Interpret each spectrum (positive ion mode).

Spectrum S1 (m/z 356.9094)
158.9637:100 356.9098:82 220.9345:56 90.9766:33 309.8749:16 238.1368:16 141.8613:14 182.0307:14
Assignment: Reads as inorganic or metal-containing ion. Confidence 0.80. It comes off at 27.1 min. Collision energy 21.

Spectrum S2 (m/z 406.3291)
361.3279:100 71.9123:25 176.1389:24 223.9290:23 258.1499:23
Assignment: Tentative composition C23H45NNaO3+. A better scan would help confirm this. Much of the strong signal is not assigned to this ion. It comes off at 27.1 min. Collision energy 21.

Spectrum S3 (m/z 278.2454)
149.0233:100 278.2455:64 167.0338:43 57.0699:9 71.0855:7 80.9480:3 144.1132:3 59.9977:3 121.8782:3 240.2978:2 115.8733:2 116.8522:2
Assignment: Ion formula C16H33NNaO+; adduct and structure open. Another ion of the same compound would help confirm this. It comes off at 27.1 min. Collision energy 21.

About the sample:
Species: Homo sapiens; human cytomegalovirus
Mass spectrometer: Thermo Orbitrap Exploris 240
Preparation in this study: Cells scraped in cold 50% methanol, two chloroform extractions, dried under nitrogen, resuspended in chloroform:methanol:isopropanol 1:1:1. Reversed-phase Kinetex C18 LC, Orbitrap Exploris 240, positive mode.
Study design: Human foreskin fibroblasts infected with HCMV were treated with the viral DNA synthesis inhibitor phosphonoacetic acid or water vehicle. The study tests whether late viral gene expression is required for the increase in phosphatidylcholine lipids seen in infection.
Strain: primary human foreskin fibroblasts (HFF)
Time: 72 hours post infection
Method: positive mode, reversed phase C18
Material: cultured primary fibroblast cells
Treatment: HCMV infection with vehicle (water)
Dataset: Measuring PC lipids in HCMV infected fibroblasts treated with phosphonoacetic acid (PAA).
